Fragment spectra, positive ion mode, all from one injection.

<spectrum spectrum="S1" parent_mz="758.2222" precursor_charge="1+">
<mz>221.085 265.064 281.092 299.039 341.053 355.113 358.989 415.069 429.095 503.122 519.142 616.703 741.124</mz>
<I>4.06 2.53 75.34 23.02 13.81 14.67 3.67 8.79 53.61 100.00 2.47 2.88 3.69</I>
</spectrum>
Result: Likely siloxane background ion. This scan alone may not settle the call. RT = 22.7 min

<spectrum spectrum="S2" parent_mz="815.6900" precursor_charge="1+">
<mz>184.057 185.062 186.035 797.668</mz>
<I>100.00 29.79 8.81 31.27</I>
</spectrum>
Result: Tentative composition C47H94N2O6P+. The selected precursor is its M+2 isotope peak. RT = 23.1 min

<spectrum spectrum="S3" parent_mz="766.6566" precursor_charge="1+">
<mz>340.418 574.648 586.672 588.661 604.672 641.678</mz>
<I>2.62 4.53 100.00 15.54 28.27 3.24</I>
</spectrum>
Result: Ion formula C46H88NO7+; adduct and structure open. This scan alone may not settle the call. Much of the strong signal is not assigned to this ion. RT = 23.5 min

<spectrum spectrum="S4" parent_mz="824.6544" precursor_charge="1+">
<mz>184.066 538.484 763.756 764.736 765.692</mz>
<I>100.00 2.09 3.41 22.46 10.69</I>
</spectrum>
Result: Tentative composition C48H91NO7P+. This scan alone may not settle the call. RT = 22.9 min

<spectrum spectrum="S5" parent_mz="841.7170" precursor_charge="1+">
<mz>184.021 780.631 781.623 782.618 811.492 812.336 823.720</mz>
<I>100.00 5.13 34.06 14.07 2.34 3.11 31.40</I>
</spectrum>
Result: Tentative composition C49H98N2O6P+. This scan alone may not settle the call. Much of the strong signal is not assigned to this ion. RT = 24.1 min

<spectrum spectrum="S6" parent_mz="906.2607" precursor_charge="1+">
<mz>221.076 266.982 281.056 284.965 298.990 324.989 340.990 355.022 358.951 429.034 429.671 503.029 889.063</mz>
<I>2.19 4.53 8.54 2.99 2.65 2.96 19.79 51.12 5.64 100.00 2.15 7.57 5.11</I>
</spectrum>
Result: Likely siloxane background ion. This scan alone may not settle the call. RT = 24.1 min

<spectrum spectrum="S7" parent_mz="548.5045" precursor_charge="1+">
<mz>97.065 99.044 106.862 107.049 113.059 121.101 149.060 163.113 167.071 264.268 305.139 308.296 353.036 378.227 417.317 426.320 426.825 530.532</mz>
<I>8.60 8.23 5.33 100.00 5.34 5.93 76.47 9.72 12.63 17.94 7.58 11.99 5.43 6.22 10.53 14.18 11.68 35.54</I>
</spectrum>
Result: Likely Irganox 1076, CCCCCCCCCCCCCCCCCCOC(=O)CCc1cc(C(C)(C)C)c(O)c(C(C)(C)C)c1 or a close isomer (C35H62O3, [M+NH4]+). Likely class: Fatty Acyls. This scan alone may not settle the call. RT = 23.4 min.
Possible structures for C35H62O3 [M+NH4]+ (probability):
- Irganox 1076, CCCCCCCCCCCCCCCCCCOC(=O)CCc1cc(C(C)(C)C)c(O)c(C(C)(C)C)c1 0.78
- something else 0.22
Assigned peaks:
- 308.296 = C20H38NO+
- 264.268 = C18H34N+
- 167.071 = C9H11O3+
- 163.113 = C11H15O+
- 149.060 = C9H9O2+
- 121.101 = C9H13+
- 107.049 = C7H7O+
- 99.044 = C5H7O2+
- 97.065 = C6H9O+

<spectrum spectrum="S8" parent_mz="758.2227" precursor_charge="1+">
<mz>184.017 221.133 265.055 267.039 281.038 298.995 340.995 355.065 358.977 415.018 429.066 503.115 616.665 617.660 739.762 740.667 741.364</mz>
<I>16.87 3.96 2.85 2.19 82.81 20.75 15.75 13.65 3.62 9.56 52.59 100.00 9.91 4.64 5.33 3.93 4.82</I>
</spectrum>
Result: Likely siloxane background ion. This scan alone may not settle the call. RT = 22.9 min

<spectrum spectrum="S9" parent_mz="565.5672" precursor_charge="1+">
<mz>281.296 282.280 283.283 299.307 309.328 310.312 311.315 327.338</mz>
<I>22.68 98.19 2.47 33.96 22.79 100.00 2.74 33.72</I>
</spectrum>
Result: Likely N-[2-(hexadecanoylamino)ethyl]octadecanamide, CCCCCCCCCCCCCCCCCC(=O)NCCNC(=O)CCCCCCCCCCCCCCC or a close isomer (C36H72N2O2, [M+H]+). Likely class: Fatty Acyls. RT = 22.8 min.
Possible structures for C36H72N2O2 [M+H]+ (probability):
- N-[2-(hexadecanoylamino)ethyl]octadecanamide, CCCCCCCCCCCCCCCCCC(=O)NCCNC(=O)CCCCCCCCCCCCCCC 0.73
- something else 0.27
Assigned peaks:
- 327.338 = C20H43N2O+
- 310.312 = C20H40NO+
- 309.328 = C20H41N2+
- 299.307 = C18H39N2O+
- 282.280 = C18H36NO+
- 281.296 = C18H37N2+

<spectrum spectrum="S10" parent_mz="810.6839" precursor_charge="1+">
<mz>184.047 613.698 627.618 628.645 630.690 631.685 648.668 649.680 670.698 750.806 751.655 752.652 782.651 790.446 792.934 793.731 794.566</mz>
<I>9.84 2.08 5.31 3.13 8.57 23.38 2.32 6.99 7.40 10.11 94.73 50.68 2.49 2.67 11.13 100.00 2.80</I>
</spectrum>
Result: Ion formula C48H92NO8+; adduct and structure open. This scan alone may not settle the call. Much of the strong signal is not assigned to this ion. RT = 23.5 min

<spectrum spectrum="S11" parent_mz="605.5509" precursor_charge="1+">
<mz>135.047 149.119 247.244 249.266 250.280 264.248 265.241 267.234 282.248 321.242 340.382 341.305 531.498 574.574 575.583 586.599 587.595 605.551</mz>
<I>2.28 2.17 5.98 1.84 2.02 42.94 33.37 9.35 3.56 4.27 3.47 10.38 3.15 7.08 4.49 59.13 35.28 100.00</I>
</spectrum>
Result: Tentative composition C39H73O4+. Much of the strong signal is not assigned to this ion. RT = 24.3 min

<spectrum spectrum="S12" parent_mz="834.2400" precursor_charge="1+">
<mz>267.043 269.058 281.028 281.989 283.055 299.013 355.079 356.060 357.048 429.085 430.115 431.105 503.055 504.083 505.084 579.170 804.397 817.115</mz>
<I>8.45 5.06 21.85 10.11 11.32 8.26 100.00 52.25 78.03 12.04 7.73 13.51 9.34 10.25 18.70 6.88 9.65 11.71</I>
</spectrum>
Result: Likely siloxane background ion. This scan alone may not settle the call. RT = 23.6 min

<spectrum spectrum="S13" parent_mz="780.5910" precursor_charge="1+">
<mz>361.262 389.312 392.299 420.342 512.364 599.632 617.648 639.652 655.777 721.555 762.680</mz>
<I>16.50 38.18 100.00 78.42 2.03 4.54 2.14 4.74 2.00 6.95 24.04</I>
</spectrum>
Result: Ion formula C45H83NO7P+; adduct and structure open. RT = 22.9 min

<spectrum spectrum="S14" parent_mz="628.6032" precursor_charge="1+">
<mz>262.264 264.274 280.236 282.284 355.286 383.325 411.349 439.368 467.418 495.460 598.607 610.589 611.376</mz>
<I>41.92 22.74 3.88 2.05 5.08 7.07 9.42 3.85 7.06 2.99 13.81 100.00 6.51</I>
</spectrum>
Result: Ion formula C42H78NO2+; adduct and structure open. This scan alone may not settle the call. RT = 23.7 min

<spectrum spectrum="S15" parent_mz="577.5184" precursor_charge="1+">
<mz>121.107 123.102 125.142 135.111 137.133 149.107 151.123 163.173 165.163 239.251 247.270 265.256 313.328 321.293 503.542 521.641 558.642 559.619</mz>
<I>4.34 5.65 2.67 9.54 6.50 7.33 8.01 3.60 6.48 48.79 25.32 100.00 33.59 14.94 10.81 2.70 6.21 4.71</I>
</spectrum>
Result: Tentative composition C37H69O4+. This scan alone may not settle the call. RT = 23.3 min

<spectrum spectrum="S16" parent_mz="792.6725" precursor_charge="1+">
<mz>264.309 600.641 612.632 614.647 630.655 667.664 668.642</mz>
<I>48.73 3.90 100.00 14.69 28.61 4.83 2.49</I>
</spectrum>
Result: Probably HexCer 42:2;O2, C48H91NO8, as [M+H-H2O]+. This scan alone may not settle the call. RT = 23.5 min.
Assigned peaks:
- 630.655 = C43H84NO+
- 612.632 = C39H82NO3+

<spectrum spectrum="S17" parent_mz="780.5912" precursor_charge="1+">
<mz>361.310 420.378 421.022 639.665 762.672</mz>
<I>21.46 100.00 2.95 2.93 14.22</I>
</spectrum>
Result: Tentative composition C45H83NO7P+. Likely class: Glycerophospholipids. This scan alone may not settle the call. RT = 23.1 min.
Assigned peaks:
- 361.310 = C24H41O2+

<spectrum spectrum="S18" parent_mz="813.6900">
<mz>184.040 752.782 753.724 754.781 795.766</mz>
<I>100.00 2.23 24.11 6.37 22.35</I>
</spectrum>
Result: Likely formula C47H93N2O6P ([M+H]+, ion C47H94N2O6P+). This scan alone may not settle the call. RT = 23.5 min.
Assigned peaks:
- 184.040 = C11H6NO2+

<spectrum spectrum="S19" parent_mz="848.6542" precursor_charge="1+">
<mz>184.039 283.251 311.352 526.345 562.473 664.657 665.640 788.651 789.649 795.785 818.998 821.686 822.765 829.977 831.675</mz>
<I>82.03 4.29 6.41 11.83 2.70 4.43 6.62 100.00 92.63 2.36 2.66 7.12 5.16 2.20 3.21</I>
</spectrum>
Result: Ion formula C50H91NO7P+; adduct and structure open. This scan alone may not settle the call. RT = 22.8 min

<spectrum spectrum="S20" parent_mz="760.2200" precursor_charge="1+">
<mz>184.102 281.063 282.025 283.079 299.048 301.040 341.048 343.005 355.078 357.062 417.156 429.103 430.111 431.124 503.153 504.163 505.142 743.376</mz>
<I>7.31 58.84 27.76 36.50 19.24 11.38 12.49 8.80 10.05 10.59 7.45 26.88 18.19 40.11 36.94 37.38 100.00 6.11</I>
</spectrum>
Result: Likely siloxane background ion. This scan alone may not settle the call. RT = 22.8 min

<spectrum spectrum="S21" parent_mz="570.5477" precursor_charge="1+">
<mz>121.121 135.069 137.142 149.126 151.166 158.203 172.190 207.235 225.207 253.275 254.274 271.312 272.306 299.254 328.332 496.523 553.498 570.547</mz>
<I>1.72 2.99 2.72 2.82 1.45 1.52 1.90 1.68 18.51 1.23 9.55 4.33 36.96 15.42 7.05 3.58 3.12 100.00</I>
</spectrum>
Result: Tentative composition C35H72NO4+. This scan alone may not settle the call. RT = 22.7 min

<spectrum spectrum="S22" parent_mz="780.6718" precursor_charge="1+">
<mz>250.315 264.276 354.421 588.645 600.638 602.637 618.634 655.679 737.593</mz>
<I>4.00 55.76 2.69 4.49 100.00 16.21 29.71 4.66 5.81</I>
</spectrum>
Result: Tentative composition C47H90NO7+. RT = 24.0 min

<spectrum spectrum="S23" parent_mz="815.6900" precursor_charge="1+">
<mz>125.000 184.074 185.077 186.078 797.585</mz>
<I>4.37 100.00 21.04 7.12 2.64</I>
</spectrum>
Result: Probably SM 42:2;O2, C47H93N2O6P, as [M+H]+. The selected precursor is its M+2 isotope peak. RT = 23.0 min

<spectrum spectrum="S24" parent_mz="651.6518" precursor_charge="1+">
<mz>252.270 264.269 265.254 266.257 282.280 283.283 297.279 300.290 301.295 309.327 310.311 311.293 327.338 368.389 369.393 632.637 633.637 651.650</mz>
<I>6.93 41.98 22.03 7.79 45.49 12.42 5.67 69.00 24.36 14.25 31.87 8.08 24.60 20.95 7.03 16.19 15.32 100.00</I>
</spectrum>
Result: Likely inorganic or metal-containing ion. This scan alone may not settle the call. RT = 23.9 min

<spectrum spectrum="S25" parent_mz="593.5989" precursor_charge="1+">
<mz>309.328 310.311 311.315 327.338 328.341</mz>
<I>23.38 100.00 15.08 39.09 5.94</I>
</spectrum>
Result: Likely CCCCCCCCCCCCCCCCCC(=O)NCCNC(=O)CCCCCCCCCCCCCCCCC or a close isomer (C38H76N2O2, [M+H]+). Likely class: Fatty Acyls. RT = 23.9 min.
Possible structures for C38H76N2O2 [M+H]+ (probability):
- CCCCCCCCCCCCCCCCCC(=O)NCCNC(=O)CCCCCCCCCCCCCCCCC 0.75
- something else 0.25
Assigned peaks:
- 327.338 = C20H43N2O+
- 310.311 = C20H40NO+
- 309.328 = C20H41N2+

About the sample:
MS platform: LTQ Velos ETD
Run type: pooled QC
Method: LC-MS/MS lipidomics positive mode
Study: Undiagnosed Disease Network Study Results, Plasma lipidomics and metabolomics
